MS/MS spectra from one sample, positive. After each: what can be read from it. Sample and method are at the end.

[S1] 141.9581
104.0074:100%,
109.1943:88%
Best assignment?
Likely inorganic or metal-containing ion. This scan alone may not settle the call. Eluted at 13 s. Energy setting: 15.

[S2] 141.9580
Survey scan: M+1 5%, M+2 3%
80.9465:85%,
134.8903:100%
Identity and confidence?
Likely inorganic or metal-containing ion. This scan alone may not settle the call. Eluted at 17 s. Energy setting: 15.

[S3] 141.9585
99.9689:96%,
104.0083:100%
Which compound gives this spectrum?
Likely inorganic or metal-containing ion. This scan alone may not settle the call. Eluted at 18 s. Energy setting: 15.

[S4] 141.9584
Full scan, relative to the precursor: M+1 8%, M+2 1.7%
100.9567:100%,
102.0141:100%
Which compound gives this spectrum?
Likely inorganic or metal-containing ion. This scan alone may not settle the call. Eluted at 22 s. Energy setting: 15.

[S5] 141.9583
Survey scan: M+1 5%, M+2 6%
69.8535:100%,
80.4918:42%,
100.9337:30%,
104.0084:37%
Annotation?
Likely inorganic or metal-containing ion. This scan alone may not settle the call. Eluted at 25 s. Energy setting: 15.

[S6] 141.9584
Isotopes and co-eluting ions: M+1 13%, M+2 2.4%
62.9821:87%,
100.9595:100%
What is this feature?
Likely inorganic or metal-containing ion. This scan alone may not settle the call. Eluted at 26 s. Energy setting: 15.

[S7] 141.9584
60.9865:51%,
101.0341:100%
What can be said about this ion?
Likely inorganic or metal-containing ion. This scan alone may not settle the call. Eluted at 35 s. Energy setting: 15.

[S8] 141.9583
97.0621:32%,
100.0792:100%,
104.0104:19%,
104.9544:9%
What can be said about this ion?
Likely inorganic or metal-containing ion. This scan alone may not settle the call. Eluted at 36 s. Energy setting: 15.

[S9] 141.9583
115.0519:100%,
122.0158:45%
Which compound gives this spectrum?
Likely inorganic or metal-containing ion. This scan alone may not settle the call. Eluted at 37 s. Energy setting: 15.

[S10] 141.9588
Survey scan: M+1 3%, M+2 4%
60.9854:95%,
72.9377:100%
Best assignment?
Likely inorganic or metal-containing ion. This scan alone may not settle the call. Eluted at 38 s. Energy setting: 15.

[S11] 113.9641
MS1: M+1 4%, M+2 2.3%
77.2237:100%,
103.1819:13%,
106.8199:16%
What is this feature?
Likely inorganic or metal-containing ion. This scan alone may not settle the call. Eluted at 159 s. Energy setting: 15.

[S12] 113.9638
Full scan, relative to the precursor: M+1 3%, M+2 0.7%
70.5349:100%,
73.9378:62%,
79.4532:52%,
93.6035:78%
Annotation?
Likely inorganic or metal-containing ion. This scan alone may not settle the call. Eluted at 170 s. Energy setting: 15.

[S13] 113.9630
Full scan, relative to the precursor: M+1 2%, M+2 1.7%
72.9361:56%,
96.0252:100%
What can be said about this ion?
Likely inorganic or metal-containing ion. This scan alone may not settle the call. Eluted at 175 s. Energy setting: 15.

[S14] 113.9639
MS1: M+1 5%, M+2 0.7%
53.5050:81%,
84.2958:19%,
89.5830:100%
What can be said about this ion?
Likely inorganic or metal-containing ion. This scan alone may not settle the call. Eluted at 176 s. Energy setting: 15.

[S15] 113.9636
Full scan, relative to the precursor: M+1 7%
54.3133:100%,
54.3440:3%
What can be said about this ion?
Likely inorganic or metal-containing ion. This scan alone may not settle the call. Eluted at 183 s. Energy setting: 15.

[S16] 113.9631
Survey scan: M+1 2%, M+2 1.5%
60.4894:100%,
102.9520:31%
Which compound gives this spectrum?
Likely inorganic or metal-containing ion. This scan alone may not settle the call. Eluted at 221 s. Energy setting: 15.

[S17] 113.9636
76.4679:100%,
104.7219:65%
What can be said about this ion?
Likely inorganic or metal-containing ion. This scan alone may not settle the call. Eluted at 224 s. Energy setting: 15.

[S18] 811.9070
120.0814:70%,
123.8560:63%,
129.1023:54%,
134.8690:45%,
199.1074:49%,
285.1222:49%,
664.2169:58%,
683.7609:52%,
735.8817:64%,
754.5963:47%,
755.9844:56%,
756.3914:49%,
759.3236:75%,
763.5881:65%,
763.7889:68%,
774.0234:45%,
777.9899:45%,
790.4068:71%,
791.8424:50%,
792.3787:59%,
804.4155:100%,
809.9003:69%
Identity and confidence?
Likely multiply charged ion. Another ion of the same compound would help confirm this. The spectrum may be mixed. Eluted at 428 s. Energy setting: 15.

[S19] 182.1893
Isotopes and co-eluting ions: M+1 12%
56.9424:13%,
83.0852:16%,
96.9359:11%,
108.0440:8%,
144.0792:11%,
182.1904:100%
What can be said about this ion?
Best ion formula, uncertain: C12H24N+. Eluted at 436 s. Energy setting: 15.

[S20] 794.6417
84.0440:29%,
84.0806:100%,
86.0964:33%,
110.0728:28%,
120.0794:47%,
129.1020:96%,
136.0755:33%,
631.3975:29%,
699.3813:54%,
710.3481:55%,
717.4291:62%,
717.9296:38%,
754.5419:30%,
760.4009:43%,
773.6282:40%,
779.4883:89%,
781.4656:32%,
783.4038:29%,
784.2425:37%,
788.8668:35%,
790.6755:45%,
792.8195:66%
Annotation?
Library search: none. No confident formula. By mass alone: 86.0964 C5H12N+, 84.0806 C5H10N+. The spectrum may be mixed. Eluted at 451 s. Energy setting: 15.

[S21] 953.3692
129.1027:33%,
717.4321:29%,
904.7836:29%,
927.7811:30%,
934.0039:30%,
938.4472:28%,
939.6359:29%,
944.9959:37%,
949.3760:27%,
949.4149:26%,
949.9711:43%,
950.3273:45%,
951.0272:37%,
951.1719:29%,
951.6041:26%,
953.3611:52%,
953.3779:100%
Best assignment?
Likely multiply charged ion. Another ion of the same compound would help confirm this. The spectrum may be mixed. Eluted at 451 s. Energy setting: 15.

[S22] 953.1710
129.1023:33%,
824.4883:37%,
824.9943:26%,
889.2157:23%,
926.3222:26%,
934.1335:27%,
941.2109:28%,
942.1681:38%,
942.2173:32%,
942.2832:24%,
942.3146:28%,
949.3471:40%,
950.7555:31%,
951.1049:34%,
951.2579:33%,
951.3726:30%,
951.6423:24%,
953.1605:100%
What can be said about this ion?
Likely multiply charged ion. Another ion of the same compound would help confirm this. The spectrum may be mixed. Eluted at 455 s. Energy setting: 15.

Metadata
Acquired on: Waters SYNAPT G2-S
